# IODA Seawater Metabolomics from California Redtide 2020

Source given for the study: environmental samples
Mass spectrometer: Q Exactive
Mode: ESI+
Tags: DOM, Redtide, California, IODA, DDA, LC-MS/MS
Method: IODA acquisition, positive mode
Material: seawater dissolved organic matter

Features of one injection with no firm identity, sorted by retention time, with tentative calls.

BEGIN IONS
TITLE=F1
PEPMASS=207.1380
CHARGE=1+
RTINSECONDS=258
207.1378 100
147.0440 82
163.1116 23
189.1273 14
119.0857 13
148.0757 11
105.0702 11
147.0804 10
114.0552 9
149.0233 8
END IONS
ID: Composition C13H19O2+; not identified further.

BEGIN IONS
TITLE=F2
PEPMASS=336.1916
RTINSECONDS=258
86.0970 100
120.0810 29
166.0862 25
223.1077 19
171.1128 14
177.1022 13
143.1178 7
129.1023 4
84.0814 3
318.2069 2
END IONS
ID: Tentatively Ile-Gly-Phe, CCC(C)C(N)C(=O)NCC(=O)NC(Cc1ccccc1)C(=O)O or a related isomer (C17H25N3O4, [M+H]+). Class: Polypeptides. (p = 0.60).
Ranked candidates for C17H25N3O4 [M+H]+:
- Ile-Gly-Phe, CCC(C)C(N)C(=O)NCC(=O)NC(Cc1ccccc1)C(=O)O: 60%
- Leu-Gly-Phe, CC(C)CC(N)C(=O)NCC(=O)NC(Cc1ccccc1)C(=O)O: 15%
- other: 25%

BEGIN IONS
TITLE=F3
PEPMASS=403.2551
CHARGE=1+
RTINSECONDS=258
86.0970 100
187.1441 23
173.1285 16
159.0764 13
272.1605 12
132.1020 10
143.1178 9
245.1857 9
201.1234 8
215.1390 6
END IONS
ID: Ion formula probably C18H35N4O6+. (p = 0.60)

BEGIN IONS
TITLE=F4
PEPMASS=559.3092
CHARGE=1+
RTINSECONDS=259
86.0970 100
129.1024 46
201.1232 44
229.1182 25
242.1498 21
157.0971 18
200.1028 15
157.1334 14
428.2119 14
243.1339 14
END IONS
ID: Ranked ion formulas (unconfirmed): C24H43N6O9+, score 0.16. By mass alone: 157.0971 C7H13N2O2+, 129.1024 C6H13N2O+, 86.0970 C5H12N+. Commonly read as 86.0970 (leucine or isoleucine immonium), though other structures fit.

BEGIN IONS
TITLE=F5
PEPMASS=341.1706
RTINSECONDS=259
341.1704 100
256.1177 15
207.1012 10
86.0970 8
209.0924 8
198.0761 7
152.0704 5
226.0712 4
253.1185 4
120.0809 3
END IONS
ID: Ion C16H25N2O6+, likely [M+H]+ of C16H24N2O6; structure open. (p = 0.78).
Ranked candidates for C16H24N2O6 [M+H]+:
- Miridesap, O=C(O)C1CCCN1C(=O)CCCCC(=O)N1CCCC1C(=O)O: 17%
- other: 83%

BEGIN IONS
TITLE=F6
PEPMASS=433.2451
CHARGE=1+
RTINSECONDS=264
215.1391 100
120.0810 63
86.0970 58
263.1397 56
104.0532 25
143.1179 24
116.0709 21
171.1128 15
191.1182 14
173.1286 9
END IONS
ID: By mass alone: 143.1179 C7H15N2O+, 120.0810 C8H10N+, 86.0970 C5H12N+. Commonly read as 120.0810 (phenylalanine immonium), 86.0970 (leucine or isoleucine immonium), though other structures fit.

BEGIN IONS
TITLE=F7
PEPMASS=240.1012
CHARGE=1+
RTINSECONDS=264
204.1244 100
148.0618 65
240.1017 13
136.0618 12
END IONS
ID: Ion formula probably C10H15ClN5+. (p = 0.69)

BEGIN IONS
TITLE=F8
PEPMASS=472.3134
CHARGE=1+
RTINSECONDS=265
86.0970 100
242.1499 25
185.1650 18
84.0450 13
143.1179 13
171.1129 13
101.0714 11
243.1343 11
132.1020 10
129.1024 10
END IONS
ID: Ion C22H42N5O6+, likely [M+H]+ of C22H41N5O6; structure open. (p = 0.81)

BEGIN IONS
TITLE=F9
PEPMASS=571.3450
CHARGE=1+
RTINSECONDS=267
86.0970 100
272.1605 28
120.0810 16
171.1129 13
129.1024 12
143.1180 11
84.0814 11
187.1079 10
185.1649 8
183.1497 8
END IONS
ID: Ion formula probably C26H47N6O8+. This ion alone may not settle the call. (p = 0.65)

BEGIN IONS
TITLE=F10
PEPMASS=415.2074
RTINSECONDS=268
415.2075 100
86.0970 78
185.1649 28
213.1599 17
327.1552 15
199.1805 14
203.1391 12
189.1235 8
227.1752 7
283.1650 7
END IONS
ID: Ranked ion formulas (unconfirmed): C19H31N2O8+, score 0.62. By mass alone: 86.0970 C5H12N+. Commonly read as 86.0970 (leucine or isoleucine immonium), though other structures fit.

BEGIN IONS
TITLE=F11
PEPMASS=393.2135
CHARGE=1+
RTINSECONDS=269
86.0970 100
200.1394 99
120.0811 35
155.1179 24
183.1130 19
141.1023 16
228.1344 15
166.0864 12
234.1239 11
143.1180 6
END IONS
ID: Tentatively Asn-Ile-Phe, CCC(C)C(NC(=O)C(N)CC(N)=O)C(=O)NC(Cc1ccccc1)C(=O)O or a related isomer (C19H28N4O5, [M+H]+). Class: Polypeptides. (p = 0.52).
Ranked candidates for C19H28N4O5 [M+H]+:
- Asn-Ile-Phe, CCC(C)C(NC(=O)C(N)CC(N)=O)C(=O)NC(Cc1ccccc1)C(=O)O: 10%
- Asn-Leu-Phe, CC(C)CC(NC(=O)C(N)CC(N)=O)C(=O)NC(Cc1ccccc1)C(=O)O: 8%
- other: 82%

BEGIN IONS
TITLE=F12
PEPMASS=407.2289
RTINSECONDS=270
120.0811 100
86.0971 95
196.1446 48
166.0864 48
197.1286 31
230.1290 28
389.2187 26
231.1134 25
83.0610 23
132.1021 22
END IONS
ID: Tentatively Gln-Leu-Phe, CC(C)CC(NC(=O)C(N)CCC(N)=O)C(=O)NC(Cc1ccccc1)C(=O)O or a related isomer (C20H30N4O5, [M+H]+). Class: Polypeptides. (p = 0.52).
Ranked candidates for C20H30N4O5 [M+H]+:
- Gln-Leu-Phe, CC(C)CC(NC(=O)C(N)CCC(N)=O)C(=O)NC(Cc1ccccc1)C(=O)O: 43%
- Gln-Ile-Phe, CCC(C)C(NC(=O)C(N)CCC(N)=O)C(=O)NC(Cc1ccccc1)C(=O)O: 12%
- other: 45%

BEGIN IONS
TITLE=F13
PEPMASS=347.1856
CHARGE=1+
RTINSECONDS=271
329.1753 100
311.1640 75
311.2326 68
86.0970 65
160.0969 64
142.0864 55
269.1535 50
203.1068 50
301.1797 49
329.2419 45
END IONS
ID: Neutral losses: H2O to 329.1753, 2 H2O to 311.1640, CH2O2 to 301.1797. By mass alone: 160.0969 C7H14NO3+, 142.0864 C7H12NO2+, 86.0970 C5H12N+. Commonly read as 86.0970 (leucine or isoleucine immonium), though other structures fit.

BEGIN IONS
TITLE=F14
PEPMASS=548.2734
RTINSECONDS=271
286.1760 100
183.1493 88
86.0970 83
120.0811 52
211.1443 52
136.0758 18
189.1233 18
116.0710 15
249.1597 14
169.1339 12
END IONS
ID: Ion C26H38N5O8+, likely [M+H]+ of C26H37N5O8; structure open. Class: Polypeptides. (p = 0.82)

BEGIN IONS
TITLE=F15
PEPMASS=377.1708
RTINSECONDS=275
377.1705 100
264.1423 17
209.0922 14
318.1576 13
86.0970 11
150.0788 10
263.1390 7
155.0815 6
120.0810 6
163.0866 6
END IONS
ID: Ion formula probably C19H25N2O6+. This ion alone may not settle the call. (p = 0.86)

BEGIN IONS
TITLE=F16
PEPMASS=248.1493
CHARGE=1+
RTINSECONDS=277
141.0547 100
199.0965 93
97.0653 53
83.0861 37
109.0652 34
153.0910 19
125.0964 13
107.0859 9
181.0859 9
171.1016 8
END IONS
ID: Ion C11H22NO5+, likely [M+NH4]+ of C11H18O5; structure open. (p = 0.99)

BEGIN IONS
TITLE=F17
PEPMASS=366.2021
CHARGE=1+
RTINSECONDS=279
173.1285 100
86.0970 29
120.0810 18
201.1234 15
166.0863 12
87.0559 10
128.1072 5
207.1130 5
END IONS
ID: Tentatively Ser-Leu-Phe, CC(C)CC(NC(=O)C(N)CO)C(=O)NC(Cc1ccccc1)C(=O)O or a related isomer (C18H27N3O5, [M+H]+). Class: Polypeptides. (p = 0.53).
Ranked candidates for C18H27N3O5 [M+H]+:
- Ser-Leu-Phe, CC(C)CC(NC(=O)C(N)CO)C(=O)NC(Cc1ccccc1)C(=O)O: 26%
- Ser-Ile-Phe, CCC(C)C(NC(=O)C(N)CO)C(=O)NC(Cc1ccccc1)C(=O)O: 7%
- other: 67%

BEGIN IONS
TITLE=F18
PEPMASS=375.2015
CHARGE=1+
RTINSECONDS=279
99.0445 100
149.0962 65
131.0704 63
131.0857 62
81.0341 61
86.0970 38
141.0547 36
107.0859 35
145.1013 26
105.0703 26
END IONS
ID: By mass alone: 149.0962 C10H13O+, 131.0704 C6H11O3+, 99.0445 C5H7O2+.

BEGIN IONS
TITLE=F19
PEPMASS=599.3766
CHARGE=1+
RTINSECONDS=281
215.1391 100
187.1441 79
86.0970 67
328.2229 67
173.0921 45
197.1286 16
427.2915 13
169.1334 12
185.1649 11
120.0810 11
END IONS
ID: Ion C28H51N6O8+, likely [M+H]+ of C28H50N6O8; structure open. (p = 0.80)

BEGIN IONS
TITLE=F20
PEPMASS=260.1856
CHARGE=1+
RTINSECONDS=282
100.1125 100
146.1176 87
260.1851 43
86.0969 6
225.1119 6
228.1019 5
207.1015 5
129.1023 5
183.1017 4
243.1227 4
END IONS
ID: Ion formula probably C13H26NO4+. Class: Carboxylic acids and derivatives. (p = 0.82)

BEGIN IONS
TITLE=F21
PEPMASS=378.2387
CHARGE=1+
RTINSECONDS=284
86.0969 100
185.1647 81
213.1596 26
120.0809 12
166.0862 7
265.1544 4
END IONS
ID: Tentatively Ile-Val-Phe, CCC(C)C(N)C(=O)NC(C(=O)NC(Cc1ccccc1)C(=O)O)C(C)C or a related isomer (C20H31N3O4, [M+H]+). Class: Polypeptides. (p = 0.52).
Ranked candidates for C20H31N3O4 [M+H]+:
- Ile-Val-Phe, CCC(C)C(N)C(=O)NC(C(=O)NC(Cc1ccccc1)C(=O)O)C(C)C: 13%
- Leu-Val-Phe, CC(C)CC(N)C(=O)NC(C(=O)NC(Cc1ccccc1)C(=O)O)C(C)C: 10%
- Val-Leu-Phe, CC(C)CC(NC(=O)C(N)C(C)C)C(=O)NC(Cc1ccccc1)C(=O)O: 7%
- Val-Ile-Phe, CCC(C)C(NC(=O)C(N)C(C)C)C(=O)NC(Cc1ccccc1)C(=O)O: 6%
- other: 64%

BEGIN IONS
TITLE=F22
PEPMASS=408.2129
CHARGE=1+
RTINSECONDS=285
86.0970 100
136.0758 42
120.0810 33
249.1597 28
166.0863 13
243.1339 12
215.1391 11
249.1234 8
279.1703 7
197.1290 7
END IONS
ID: Ion C20H30N3O6+, likely [M+H]+ of C20H29N3O6; structure open. Class: Polypeptides. (p = 1.00).
Ranked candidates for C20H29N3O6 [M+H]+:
- Glu-Leu-Phe, CC(C)CC(NC(=O)C(N)CCC(=O)O)C(=O)NC(Cc1ccccc1)C(=O)O: 8%
- Glu-Ile-Phe, CCC(C)C(NC(=O)C(N)CCC(=O)O)C(=O)NC(Cc1ccccc1)C(=O)O: 3%
- other: 89%

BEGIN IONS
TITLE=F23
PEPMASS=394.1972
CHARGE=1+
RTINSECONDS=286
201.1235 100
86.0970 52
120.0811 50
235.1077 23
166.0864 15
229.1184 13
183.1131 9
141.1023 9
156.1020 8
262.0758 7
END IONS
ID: Tentatively Asp-Ile-Phe, CCC(C)C(NC(=O)C(N)CC(=O)O)C(=O)NC(Cc1ccccc1)C(=O)O or a related isomer (C19H27N3O6, [M+H]+). Class: Polypeptides. (p = 0.50).
Ranked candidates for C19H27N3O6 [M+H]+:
- Asp-Ile-Phe, CCC(C)C(NC(=O)C(N)CC(=O)O)C(=O)NC(Cc1ccccc1)C(=O)O: 50%
- Asp-Leu-Phe, CC(C)CC(NC(=O)C(N)CC(=O)O)C(=O)NC(Cc1ccccc1)C(=O)O: 7%
- other: 43%

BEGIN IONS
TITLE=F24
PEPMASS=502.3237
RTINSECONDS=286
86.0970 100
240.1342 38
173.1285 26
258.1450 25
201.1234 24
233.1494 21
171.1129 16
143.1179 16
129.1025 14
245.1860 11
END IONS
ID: Ion C23H44N5O7+, likely [M+H]+ of C23H43N5O7; structure open. (p = 0.86)

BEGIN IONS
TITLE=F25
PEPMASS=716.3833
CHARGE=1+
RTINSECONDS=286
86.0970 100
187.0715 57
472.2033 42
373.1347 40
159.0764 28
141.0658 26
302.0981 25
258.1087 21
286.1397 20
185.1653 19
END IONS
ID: By mass alone: 159.0764 C6H11N2O3+, 141.0658 C6H9N2O2+, 86.0970 C5H12N+. Commonly read as 86.0970 (leucine or isoleucine immonium), though other structures fit.

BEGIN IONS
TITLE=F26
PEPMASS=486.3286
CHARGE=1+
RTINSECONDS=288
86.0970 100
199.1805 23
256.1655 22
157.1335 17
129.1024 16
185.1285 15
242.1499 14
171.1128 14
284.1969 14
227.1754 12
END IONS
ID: Ion C23H44N5O6+, likely [M+H]+ of C23H43N5O6; structure open. (p = 0.81)

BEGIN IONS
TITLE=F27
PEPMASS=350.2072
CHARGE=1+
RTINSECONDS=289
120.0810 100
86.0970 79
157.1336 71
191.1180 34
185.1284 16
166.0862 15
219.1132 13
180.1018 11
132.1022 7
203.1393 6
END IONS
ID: Tentatively Ala-Phe-Ile, CCC(C)C(NC(=O)C(Cc1ccccc1)NC(=O)C(C)N)C(=O)O or a related isomer (C18H27N3O4, [M+H]+). (p = 0.51).
Ranked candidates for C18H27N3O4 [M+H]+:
- Ala-Phe-Leu, CC(C)CC(NC(=O)C(Cc1ccccc1)NC(=O)C(C)N)C(=O)O: 16%
- Ala-Phe-Ile, CCC(C)C(NC(=O)C(Cc1ccccc1)NC(=O)C(C)N)C(=O)O: 12%
- other: 72%

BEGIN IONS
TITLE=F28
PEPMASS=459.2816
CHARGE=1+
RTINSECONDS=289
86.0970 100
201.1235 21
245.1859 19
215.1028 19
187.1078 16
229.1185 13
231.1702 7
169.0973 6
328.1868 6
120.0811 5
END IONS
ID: Tentatively CCC(C)C(N)C(=O)NC(CC(C)C)C(=O)NC(CC(=O)O)C(=O)NC(C(=O)O)C(C)C or a related isomer (C21H38N4O7, [M+H]+). Class: Polypeptides. (p = 0.52)

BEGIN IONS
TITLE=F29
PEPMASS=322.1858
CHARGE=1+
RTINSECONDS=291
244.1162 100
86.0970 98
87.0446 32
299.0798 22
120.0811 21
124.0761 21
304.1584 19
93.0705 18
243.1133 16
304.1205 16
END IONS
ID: By mass alone: 120.0811 C8H10N+, 87.0446 C4H7O2+, 86.0970 C5H12N+. Commonly read as 120.0811 (phenylalanine immonium), 86.0970 (leucine or isoleucine immonium), though other structures fit.

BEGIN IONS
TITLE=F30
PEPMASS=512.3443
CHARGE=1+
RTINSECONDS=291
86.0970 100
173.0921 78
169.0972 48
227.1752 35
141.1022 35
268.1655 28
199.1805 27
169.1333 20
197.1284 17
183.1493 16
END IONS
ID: Ion C25H46N5O6+, likely [M+H]+ of C25H45N5O6; structure open. (p = 0.71)

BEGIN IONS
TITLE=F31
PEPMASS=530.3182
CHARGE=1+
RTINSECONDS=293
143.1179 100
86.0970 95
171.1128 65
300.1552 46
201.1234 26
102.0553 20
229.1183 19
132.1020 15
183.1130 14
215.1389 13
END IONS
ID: Ion C24H44N5O8+, likely [M+H]+ of C24H43N5O8; structure open. (p = 0.82)

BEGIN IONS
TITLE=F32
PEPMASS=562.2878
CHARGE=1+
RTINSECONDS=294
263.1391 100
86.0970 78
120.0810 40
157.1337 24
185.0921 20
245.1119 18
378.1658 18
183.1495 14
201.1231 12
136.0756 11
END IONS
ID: By mass alone: 157.1337 C8H17N2O+, 120.0810 C8H10N+, 86.0970 C5H12N+. Commonly read as 120.0810 (phenylalanine immonium), 86.0970 (leucine or isoleucine immonium), though other structures fit.

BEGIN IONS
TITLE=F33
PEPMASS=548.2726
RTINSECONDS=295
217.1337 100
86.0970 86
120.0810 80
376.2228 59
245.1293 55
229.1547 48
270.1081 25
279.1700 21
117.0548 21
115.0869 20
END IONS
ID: Ion formula probably C26H38N5O8+. (p = 0.68)

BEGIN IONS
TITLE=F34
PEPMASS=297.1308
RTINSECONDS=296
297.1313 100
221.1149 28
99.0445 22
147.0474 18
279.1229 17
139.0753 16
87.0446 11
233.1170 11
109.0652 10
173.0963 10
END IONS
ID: By mass alone: 109.0652 C7H9O+, 99.0445 C5H7O2+, 87.0446 C4H7O2+.
